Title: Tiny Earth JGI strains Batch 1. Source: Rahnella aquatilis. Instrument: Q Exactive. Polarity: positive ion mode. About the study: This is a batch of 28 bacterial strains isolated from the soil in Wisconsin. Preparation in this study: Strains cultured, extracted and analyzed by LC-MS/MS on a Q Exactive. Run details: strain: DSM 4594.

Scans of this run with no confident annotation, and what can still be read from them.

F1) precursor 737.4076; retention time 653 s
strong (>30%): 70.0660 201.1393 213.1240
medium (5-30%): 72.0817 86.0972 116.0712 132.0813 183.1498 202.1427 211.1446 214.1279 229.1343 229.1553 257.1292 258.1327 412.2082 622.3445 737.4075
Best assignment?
Small ions: 132.0813 C9H10N+, 116.0712 C5H10NO2+, 86.0972 C5H12N+.

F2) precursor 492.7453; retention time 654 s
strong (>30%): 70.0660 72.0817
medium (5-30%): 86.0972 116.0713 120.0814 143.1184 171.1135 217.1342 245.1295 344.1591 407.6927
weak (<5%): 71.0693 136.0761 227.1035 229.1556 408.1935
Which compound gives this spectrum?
Small ions: 171.1135 C8H15N2O2+, 143.1184 C7H15N2O+, 120.0814 C8H10N+, 116.0713 C5H10NO2+, 86.0972 C5H12N+.

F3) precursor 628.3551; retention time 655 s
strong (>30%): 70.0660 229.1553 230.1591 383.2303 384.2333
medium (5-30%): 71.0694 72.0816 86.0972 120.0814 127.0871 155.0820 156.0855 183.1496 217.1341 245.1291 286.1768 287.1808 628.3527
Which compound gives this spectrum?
Tentatively Isoleucine, L-prolyl-phenylalanyl-prolylglycyl-prolyl-, CCC(C)C(NC(=O)C1CCCN1C(=O)CNC(=O)C1CCCN1C(=O)C(Cc1ccccc1)NC(=O)C1CCCN1)C(=O)O or a related isomer (C32H46N6O7, [M+H]+). Class: Polypeptides. The selected precursor is its M+1 isotope peak.

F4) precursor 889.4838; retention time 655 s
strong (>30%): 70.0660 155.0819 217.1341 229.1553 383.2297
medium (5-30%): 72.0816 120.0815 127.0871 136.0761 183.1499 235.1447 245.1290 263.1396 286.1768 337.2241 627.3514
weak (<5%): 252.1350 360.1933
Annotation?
Tentatively CCC(C)C(NC(=O)C1CCCN1C(=O)CNC(=O)C1CCCN1C(=O)C(Cc1ccccc1)NC(=O)C1CCCN1C(=O)C(Cc1ccc(O)cc1)NC(=O)C(N)C(C)C)C(=O)O or a related isomer (C46H64N8O10, [M+H]+). Class: Carboxylic acids and derivatives.
Structure candidates for C46H64N8O10 [M+H]+, most likely first: 23% CCC(C)C(NC(=O)C1CCCN1C(=O)CNC(=O)C1CCCN1C(=O)C(Cc1ccccc1)NC(=O)C1CCCN1C(=O)C(Cc1ccc(O)cc1)NC(=O)C(N)C(C)C)C(=O)O; 3% CCC(C)C(NC(=O)C1CCCN1C(=O)CNC(=O)C1CCCN1C(=O)C(Cc1ccccc1)NC(=O)C1CCCN1C(=O)C(NC(=O)C(N)Cc1ccc(O)cc1)C(C)C)C(=O)O (in silico); 74% not listed
Peak formulas, by exact mass: 70.0660 C4H8N+; 72.0816 C4H10N+; 120.0815 C8H10N+; 127.0871 C6H11N2O+; 136.0761 C8H10NO+; 155.0819 C7H11N2O2+; 183.1499 C10H19N2O+; 217.1341 C13H17N2O+; 229.1553 C11H21N2O3+; 235.1447 C13H19N2O2+; 245.1290 C14H17N2O2+; 263.1396 C14H19N2O3+; 286.1768 C13H24N3O4+; 360.1933 C19H26N3O4+; 627.3514 C32H47N6O7+

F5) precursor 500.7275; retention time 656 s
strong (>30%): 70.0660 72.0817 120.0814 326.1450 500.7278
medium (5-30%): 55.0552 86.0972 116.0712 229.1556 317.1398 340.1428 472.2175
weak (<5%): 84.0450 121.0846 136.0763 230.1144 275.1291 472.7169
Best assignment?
Small ions: 120.0814 C8H10N+, 116.0712 C5H10NO2+, 86.0972 C5H12N+.

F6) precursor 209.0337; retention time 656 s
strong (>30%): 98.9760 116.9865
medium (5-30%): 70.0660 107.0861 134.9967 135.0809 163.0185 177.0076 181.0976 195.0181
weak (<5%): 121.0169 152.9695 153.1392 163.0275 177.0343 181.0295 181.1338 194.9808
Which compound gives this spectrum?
Reads as calcium adduct ion (CaC6H12NO3Na+).

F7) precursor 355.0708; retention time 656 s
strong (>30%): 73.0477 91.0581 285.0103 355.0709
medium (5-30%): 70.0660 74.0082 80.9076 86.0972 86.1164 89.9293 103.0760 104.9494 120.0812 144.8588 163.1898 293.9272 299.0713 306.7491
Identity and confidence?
Reads as siloxane background ion.

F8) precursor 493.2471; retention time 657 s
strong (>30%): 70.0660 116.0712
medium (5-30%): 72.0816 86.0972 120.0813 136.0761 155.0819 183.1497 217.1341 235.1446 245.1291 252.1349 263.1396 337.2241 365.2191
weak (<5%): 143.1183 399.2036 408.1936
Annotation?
Ion formula probably C27H33N4O5+. Another ion of the same compound would help confirm this.
Peak formulas, by exact mass: 70.0660 C4H8N+; 72.0816 C4H10N+; 86.0972 C5H12N+; 116.0712 C5H10NO2+; 120.0813 C8H10N+; 136.0761 C8H10NO+; 155.0819 C7H11N2O2+; 183.1497 C10H19N2O+; 217.1341 C13H17N2O+; 235.1446 C13H19N2O2+; 245.1291 C14H17N2O2+; 252.1349 C12H18N3O3+; 263.1396 C14H19N2O3+; 399.2036 C21H27N4O4+ loss of C6H6O

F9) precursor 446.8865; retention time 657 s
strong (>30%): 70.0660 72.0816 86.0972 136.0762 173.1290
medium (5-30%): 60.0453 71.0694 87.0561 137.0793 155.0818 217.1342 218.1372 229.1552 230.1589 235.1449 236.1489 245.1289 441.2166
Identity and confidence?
Small ions: 173.1290 C8H17N2O2+, 155.0818 C7H11N2O2+, 136.0762 C8H10NO+, 87.0561 C3H7N2O+, 86.0972 C5H12N+.

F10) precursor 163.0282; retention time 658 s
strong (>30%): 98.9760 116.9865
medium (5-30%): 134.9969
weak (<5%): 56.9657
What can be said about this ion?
Reads as inorganic or metal-containing ion.

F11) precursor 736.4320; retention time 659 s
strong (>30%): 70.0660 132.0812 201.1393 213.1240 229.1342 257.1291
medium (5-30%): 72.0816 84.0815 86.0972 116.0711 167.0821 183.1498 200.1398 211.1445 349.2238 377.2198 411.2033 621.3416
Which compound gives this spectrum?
Small ions: 167.0821 C8H11N2O2+, 132.0812 C9H10N+, 116.0711 C5H10NO2+, 86.0972 C5H12N+, 84.0815 C5H10N+.

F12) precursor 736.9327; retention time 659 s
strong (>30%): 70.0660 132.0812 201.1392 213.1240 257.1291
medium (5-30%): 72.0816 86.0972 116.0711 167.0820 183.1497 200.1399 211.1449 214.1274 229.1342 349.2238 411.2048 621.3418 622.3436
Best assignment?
Small ions: 167.0820 C8H11N2O2+, 132.0812 C9H10N+, 116.0711 C5H10NO2+, 86.0972 C5H12N+.

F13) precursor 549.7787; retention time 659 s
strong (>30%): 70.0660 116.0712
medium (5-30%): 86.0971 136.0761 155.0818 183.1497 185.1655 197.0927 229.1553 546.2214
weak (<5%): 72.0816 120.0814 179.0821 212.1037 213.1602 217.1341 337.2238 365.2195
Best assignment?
Small ions: 155.0818 C7H11N2O2+, 136.0761 C8H10NO+, 116.0712 C5H10NO2+, 86.0971 C5H12N+.

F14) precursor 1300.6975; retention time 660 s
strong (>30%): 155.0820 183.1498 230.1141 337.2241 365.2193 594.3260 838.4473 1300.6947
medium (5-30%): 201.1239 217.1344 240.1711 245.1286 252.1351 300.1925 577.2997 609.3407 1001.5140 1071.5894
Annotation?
Ion formula probably C64H94N13O16+.
Peak formulas, by exact mass: 155.0820 C7H11N2O2+; 183.1498 C10H19N2O+; 201.1239 C9H17N2O3+; 217.1344 C13H17N2O+; 230.1141 C9H16N3O4+; 240.1711 C12H22N3O2+; 245.1286 C14H17N2O2+; 252.1351 C12H18N3O3+; 300.1925 C14H26N3O4+; 1300.6947 precursor

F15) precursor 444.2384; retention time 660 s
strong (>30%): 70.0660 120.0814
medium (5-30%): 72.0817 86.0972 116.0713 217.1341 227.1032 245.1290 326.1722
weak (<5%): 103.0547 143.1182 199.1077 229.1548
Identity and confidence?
Small ions: 120.0814 C8H10N+, 116.0713 C5H10NO2+, 86.0972 C5H12N+.

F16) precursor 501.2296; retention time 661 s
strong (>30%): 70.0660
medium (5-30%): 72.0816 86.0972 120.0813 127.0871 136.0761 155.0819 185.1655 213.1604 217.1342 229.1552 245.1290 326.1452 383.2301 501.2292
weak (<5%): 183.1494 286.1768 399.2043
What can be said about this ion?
Small ions: 155.0819 C7H11N2O2+, 136.0761 C8H10NO+, 127.0871 C6H11N2O+, 120.0813 C8H10N+, 86.0972 C5H12N+.

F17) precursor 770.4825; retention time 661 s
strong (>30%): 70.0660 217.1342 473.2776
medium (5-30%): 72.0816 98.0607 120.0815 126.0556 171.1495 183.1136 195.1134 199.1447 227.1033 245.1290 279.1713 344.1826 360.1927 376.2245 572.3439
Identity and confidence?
Likely formula C40H63N7O8 ([M+H]+, ion C40H64N7O8+). Class: Polypeptides.
Structure candidates for C40H63N7O8 [M+H]+, most likely first: 13% CC(C)CC(NC(=O)C(Cc1ccccc1)NC(=O)C1CCCN1C(=O)C1CCCN1C(=O)C(NC(=O)C(NC(=O)C(N)C(C)C)C(C)C)C(C)C)C(=O)O (in silico); 3% CCC(C)C(NC(=O)C(Cc1ccccc1)NC(=O)C1CCCN1C(=O)C1CCCN1C(=O)C(NC(=O)C(NC(=O)C(N)C(C)C)C(C)C)C(C)C)C(=O)O (in silico); 84% not listed
Peak formulas, by exact mass: 70.0660 C4H8N+; 72.0816 C4H10N+; 98.0607 C5H8NO+; 120.0815 C8H10N+; 126.0556 C6H8NO2+; 171.1495 C9H19N2O+; 183.1136 C9H15N2O2+; 195.1134 C10H15N2O2+; 199.1447 C10H19N2O2+; 217.1342 C13H17N2O+; 227.1033 C10H15N2O4+; 245.1290 C14H17N2O2+; 279.1713 C15H23N2O3+; 344.1826 C15H26N3O6+; 360.1927 C19H26N3O4+; 376.2245 C20H30N3O4+; 473.2776 C25H37N4O5+; 572.3439 C25H46N7O8+ loss of C15H18

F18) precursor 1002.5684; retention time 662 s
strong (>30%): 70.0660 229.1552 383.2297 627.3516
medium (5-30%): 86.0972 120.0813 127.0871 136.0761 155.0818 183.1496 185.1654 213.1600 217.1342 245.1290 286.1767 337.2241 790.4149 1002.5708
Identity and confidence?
Likely formula C52H75N9O11 ([M+H]+, ion C52H76N9O11+).
Peak formulas, by exact mass: 70.0660 C4H8N+; 86.0972 C5H12N+; 120.0813 C8H10N+; 127.0871 C6H11N2O+; 136.0761 C8H10NO+; 155.0818 C7H11N2O2+; 183.1496 C10H19N2O+; 185.1654 C10H21N2O+; 213.1600 C11H21N2O2+; 217.1342 C13H17N2O+; 229.1552 C11H21N2O3+; 245.1290 C14H17N2O2+; 286.1767 C13H24N3O4+; 790.4149 C41H56N7O9+; 1002.5708 precursor

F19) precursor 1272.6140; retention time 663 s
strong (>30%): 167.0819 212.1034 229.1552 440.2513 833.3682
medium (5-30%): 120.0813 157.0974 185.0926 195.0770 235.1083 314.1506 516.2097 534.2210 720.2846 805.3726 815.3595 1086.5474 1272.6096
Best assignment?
Small ions: 167.0819 C8H11N2O2+, 157.0974 C7H13N2O2+, 120.0813 C8H10N+.

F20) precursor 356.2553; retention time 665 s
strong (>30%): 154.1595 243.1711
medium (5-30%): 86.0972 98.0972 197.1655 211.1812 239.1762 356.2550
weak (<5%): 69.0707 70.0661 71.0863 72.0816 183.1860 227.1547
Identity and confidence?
Likely formula C18H33N3O4 ([M+H]+, ion C18H34N3O4+). Class: Carboxylic acids and derivatives.
Peak formulas, by exact mass: 70.0661 C4H8N+; 86.0972 C5H12N+; 98.0972 C6H12N+; 154.1595 C10H20N+; 197.1655 C11H21N2O+ loss of C7H13NO3; 211.1812 C12H23N2O+ loss of C6H11NO3; 239.1762 C13H23N2O2+ loss of C5H11NO2; 243.1711 C12H23N2O3+ loss of C6H11NO; 356.2550 precursor

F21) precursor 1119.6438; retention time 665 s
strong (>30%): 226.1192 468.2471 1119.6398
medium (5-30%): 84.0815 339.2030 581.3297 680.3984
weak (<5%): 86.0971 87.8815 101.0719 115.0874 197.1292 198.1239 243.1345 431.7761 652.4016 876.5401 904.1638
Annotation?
Small ions: 115.0874 C5H11N2O+, 86.0971 C5H12N+, 84.0815 C5H10N+.

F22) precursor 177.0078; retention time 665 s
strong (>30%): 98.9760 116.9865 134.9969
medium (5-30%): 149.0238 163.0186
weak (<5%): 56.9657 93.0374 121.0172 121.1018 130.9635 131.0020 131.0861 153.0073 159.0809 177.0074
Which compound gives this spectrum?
Reads as calcium adduct ion (CaC4H9O5+).

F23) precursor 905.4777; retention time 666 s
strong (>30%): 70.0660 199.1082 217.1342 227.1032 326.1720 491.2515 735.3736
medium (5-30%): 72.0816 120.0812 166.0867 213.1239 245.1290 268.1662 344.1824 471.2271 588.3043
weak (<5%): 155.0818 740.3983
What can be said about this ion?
Tentatively CC(NC(=O)C(N)C(C)C)C(=O)N1CCCC1C(=O)NC(Cc1ccccc1)C(=O)N1CCCC1C(=O)NC(CCC(=O)O)C(=O)NC(C(=O)NC(Cc1ccccc1)C(=O)O)C(C)C or a related isomer (C46H64N8O11, [M+H]+). Class: Carboxylic acids and derivatives.
Structure candidates for C46H64N8O11 [M+H]+, most likely first: 33% CC(NC(=O)C(N)C(C)C)C(=O)N1CCCC1C(=O)NC(Cc1ccccc1)C(=O)N1CCCC1C(=O)NC(CCC(=O)O)C(=O)NC(C(=O)NC(Cc1ccccc1)C(=O)O)C(C)C; 4% CC(NC(=O)C(NC(=O)C(N)Cc1ccccc1)C(C)C)C(=O)N1CCCC1C(=O)NC(Cc1ccccc1)C(=O)N1CCCC1C(=O)NC(CCC(=O)O)C(=O)NC(C(=O)O)C(C)C; 63% not listed
Peak formulas, by exact mass: 70.0660 C4H8N+; 72.0816 C4H10N+; 120.0812 C8H10N+; 155.0818 C7H11N2O2+; 166.0867 C9H12NO2+; 199.1082 C9H15N2O3+; 213.1239 C10H17N2O3+; 217.1342 C13H17N2O+; 227.1032 C10H15N2O4+; 245.1290 C14H17N2O2+; 268.1662 C13H22N3O3+; 326.1720 C15H24N3O5+; 344.1824 C15H26N3O6+; 471.2271 C25H27N8O2+; 588.3043 C29H42N5O8+; 735.3736 C38H51N6O9+ loss of C8H14N2O2

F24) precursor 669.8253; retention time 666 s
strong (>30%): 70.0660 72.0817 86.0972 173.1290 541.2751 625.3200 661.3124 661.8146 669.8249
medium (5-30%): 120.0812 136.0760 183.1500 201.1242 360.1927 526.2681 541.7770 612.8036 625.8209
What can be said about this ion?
Small ions: 173.1290 C8H17N2O2+, 136.0760 C8H10NO+, 120.0812 C8H10N+, 86.0972 C5H12N+.

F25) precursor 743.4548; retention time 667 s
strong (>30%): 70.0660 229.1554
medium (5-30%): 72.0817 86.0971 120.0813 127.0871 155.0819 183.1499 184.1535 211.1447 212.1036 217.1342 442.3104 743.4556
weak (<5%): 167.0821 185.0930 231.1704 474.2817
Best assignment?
Ion formula probably C38H60N7O8+. The selected precursor is its M+1 isotope peak.
